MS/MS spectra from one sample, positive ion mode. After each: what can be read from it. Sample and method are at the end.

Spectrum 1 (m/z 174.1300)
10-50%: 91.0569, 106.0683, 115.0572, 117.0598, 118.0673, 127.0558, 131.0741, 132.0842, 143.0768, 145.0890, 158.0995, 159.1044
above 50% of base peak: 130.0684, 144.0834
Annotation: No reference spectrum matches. No confident formula. Losses from the precursor: C4H8 to 118.0673. It comes off at 12.0 min.

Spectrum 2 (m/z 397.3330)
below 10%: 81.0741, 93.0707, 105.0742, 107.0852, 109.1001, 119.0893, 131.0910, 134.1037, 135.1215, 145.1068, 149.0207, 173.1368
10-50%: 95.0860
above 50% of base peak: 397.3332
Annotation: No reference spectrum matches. No confident formula. Low-mass fragments fit 95.0860 C7H11+, 93.0707 C7H9+. It comes off at 12.1 min.

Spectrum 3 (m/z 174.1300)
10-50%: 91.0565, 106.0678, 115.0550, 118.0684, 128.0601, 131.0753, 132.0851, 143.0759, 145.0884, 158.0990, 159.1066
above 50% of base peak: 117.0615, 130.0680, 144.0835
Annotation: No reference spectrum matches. No confident formula. Losses from the precursor: C3H9N to 115.0550, C5H8 to 106.0678. Low-mass fragments fit 115.0550 C9H7+. It comes off at 11.8 min.

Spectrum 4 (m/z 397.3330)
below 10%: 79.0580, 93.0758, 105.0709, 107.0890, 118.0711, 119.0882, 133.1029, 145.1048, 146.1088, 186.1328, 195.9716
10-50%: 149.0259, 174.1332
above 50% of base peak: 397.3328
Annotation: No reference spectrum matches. No confident formula. Low-mass fragments fit 133.1029 C10H13+, 105.0709 C8H9+. It comes off at 12.1 min.

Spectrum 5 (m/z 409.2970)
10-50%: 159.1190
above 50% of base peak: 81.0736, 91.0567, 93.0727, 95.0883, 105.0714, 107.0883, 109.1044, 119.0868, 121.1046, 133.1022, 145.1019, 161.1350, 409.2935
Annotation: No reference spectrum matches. No confident formula. Low-mass fragments fit 145.1019 C11H13+, 133.1022 C10H13+, 119.0868 C9H11+. It comes off at 11.9 min.

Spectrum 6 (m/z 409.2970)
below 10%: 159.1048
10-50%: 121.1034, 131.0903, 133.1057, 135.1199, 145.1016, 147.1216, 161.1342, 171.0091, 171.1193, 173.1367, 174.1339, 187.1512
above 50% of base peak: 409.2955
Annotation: Ion formula probably C24H41O5+. This scan alone may not settle the call. It comes off at 11.8 min.

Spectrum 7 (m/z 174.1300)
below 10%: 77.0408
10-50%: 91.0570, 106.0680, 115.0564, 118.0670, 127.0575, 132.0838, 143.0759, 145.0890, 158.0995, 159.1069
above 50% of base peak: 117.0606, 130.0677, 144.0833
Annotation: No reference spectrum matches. No confident formula. Losses from the precursor: C4H8 to 118.0670, C3H9N to 115.0564. It comes off at 11.9 min.

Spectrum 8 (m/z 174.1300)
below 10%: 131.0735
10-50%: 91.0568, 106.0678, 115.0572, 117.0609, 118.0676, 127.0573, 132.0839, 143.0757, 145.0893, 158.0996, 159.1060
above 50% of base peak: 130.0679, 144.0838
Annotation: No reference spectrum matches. No confident formula. Losses from the precursor: C4H8 to 118.0676, C5H8 to 106.0678. It comes off at 12.3 min.

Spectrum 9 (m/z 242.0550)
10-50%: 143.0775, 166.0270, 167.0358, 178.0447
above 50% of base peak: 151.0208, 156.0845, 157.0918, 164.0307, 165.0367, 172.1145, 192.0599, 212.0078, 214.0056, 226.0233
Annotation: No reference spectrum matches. No confident formula. It comes off at 11.8 min.

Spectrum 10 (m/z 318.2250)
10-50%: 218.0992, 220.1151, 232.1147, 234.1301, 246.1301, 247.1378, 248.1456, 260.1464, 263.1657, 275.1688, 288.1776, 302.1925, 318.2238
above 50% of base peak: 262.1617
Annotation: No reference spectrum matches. Tentative formulas, best first: C23H28N+ (75% of fragment height). Assuming C23H28N+: fragments: 302.1925 C22H24N+, 288.1776 C21H22N+, 262.1617 C19H20N+, 260.1464 C19H18N+, 248.1456 C18H18N+, 246.1301 C18H16N+, 234.1301 C17H16N+, 232.1147 C17H14N+. Losses from the precursor: C4H8 to 262.1617. It comes off at 12.0 min.

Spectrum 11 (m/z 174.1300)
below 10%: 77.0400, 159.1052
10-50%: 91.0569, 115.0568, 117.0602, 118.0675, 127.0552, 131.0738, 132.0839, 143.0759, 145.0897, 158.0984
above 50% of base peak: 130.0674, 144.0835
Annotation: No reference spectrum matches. No confident formula. Losses from the precursor: C4H8 to 118.0675, C3H9N to 115.0568. It comes off at 11.9 min.

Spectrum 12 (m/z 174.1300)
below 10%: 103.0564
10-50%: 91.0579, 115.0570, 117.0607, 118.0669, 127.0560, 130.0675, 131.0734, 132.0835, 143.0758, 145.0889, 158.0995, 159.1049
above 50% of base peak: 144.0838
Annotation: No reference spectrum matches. No confident formula. Losses from the precursor: C3H6 to 132.0835, C3H9N to 115.0570. It comes off at 12.1 min.

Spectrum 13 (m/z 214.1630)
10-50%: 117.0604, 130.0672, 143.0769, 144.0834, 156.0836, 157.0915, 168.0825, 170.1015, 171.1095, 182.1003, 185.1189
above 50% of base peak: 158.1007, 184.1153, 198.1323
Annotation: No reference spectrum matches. No confident formula. Losses from the precursor: C4H8 to 158.1007. It comes off at 12.3 min.

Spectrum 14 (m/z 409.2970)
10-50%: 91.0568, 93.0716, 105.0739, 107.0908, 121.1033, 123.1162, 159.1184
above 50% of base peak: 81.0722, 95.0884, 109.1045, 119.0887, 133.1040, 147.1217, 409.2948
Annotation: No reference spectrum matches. No confident formula. Low-mass fragments fit 159.1184 C12H15+. It comes off at 11.9 min.

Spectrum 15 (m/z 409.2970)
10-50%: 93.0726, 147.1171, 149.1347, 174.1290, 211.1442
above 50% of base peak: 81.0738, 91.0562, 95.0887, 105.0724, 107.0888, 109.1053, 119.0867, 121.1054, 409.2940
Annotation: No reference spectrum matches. No confident formula. Low-mass fragments fit 174.1290 C12H16N+, 147.1171 C11H15+, 119.0867 C9H11+. It comes off at 11.9 min.

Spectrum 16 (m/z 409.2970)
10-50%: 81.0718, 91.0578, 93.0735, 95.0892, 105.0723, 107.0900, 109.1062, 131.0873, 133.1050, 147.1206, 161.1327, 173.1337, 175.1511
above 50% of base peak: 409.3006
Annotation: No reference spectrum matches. No confident formula. Low-mass fragments fit 173.1337 C13H17+. It comes off at 11.8 min.

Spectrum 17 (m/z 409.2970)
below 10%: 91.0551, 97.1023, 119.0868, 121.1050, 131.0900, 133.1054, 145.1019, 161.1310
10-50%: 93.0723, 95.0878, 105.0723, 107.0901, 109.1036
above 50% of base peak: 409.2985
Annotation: Ion formula probably C24H41O5+. This scan alone may not settle the call. It comes off at 11.8 min.

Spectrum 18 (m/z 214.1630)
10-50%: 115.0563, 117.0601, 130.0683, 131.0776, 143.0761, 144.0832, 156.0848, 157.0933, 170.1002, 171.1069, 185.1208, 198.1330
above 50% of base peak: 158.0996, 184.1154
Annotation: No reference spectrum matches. No confident formula. Losses from the precursor: C4H8 to 158.0996. It comes off at 12.3 min.

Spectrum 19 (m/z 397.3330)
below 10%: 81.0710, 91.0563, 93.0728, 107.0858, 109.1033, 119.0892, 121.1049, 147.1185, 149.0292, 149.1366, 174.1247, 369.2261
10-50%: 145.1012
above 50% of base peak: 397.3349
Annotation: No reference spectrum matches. No confident formula. Low-mass fragments fit 174.1247 C7H16N3O2+, 147.1185 C11H15+, 107.0858 C8H11+, 81.0710 C6H9+. It comes off at 12.1 min.

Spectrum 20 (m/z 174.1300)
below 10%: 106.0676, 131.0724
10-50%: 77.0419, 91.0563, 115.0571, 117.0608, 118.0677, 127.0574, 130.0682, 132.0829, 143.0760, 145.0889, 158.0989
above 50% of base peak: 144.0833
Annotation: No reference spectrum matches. No confident formula. Losses from the precursor: C3H6 to 132.0829, C4H8 to 118.0677, C3H9N to 115.0571. It comes off at 12.0 min.

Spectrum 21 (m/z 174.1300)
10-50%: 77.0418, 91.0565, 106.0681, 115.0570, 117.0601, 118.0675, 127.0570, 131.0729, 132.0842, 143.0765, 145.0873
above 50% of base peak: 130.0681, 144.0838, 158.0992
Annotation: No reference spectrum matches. No confident formula. Losses from the precursor: C4H8 to 118.0675, C3H9N to 115.0570. It comes off at 12.2 min.

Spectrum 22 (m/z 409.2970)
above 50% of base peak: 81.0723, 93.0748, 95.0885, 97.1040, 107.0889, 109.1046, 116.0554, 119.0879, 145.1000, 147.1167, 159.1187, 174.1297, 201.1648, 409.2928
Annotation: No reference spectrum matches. No confident formula. Low-mass fragments fit 174.1297 C12H16N+, 159.1187 C12H15+. It comes off at 11.9 min.

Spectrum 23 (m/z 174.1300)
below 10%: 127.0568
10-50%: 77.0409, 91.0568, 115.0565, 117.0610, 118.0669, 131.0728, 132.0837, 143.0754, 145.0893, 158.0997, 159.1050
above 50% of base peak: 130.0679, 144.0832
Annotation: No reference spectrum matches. No confident formula. Losses from the precursor: C3H6 to 132.0837, C3H9N to 115.0565. It comes off at 12.3 min.

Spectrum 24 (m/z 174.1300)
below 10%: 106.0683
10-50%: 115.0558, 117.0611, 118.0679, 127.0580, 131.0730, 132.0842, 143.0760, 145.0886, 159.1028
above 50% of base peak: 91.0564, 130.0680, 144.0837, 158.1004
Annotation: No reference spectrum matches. No confident formula. Losses from the precursor: C4H8 to 118.0679, C3H9N to 115.0558. It comes off at 11.8 min.

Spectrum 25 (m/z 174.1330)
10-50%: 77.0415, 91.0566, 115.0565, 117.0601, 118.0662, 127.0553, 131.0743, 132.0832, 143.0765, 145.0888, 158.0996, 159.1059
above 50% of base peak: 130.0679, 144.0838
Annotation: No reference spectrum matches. No confident formula. It comes off at 12.1 min.

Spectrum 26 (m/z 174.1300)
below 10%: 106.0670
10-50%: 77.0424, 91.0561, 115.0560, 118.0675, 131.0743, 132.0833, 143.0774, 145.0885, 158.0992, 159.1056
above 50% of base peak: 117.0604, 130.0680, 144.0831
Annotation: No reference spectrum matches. No confident formula. Losses from the precursor: C3H6 to 132.0833, C4H8 to 118.0675, C3H9N to 115.0560. It comes off at 11.8 min.

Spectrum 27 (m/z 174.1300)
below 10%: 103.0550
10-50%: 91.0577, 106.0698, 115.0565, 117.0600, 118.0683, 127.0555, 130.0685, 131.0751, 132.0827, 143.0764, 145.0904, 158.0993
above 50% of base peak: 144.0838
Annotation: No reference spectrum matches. No confident formula. Losses from the precursor: C3H6 to 132.0827, C3H9N to 115.0565. Low-mass fragments fit 103.0550 C8H7+. It comes off at 11.8 min.

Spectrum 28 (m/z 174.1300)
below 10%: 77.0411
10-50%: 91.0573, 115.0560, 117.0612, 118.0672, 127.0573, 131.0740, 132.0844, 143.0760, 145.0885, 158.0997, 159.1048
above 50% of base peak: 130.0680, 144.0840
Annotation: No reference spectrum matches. No confident formula. Losses from the precursor: C4H8 to 118.0672, C3H9N to 115.0560. It comes off at 12.0 min.

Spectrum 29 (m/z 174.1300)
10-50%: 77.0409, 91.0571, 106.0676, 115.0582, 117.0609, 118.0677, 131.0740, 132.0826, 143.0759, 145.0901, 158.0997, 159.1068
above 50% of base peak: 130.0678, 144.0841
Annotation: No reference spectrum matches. No confident formula. Losses from the precursor: C3H6 to 132.0826, C4H8 to 118.0677, C5H8 to 106.0676. It comes off at 12.2 min.

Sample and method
Source: Bacillus velezensis and Burkholderia glumae
Instrument: Xevo G2 Q-Tof
Preparation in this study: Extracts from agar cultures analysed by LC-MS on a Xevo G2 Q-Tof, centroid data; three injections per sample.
Treatment: co-culture with B. glumae
Setting: co-culture zone, pathogen side
Data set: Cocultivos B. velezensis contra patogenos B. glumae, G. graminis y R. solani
Keywords: coculture
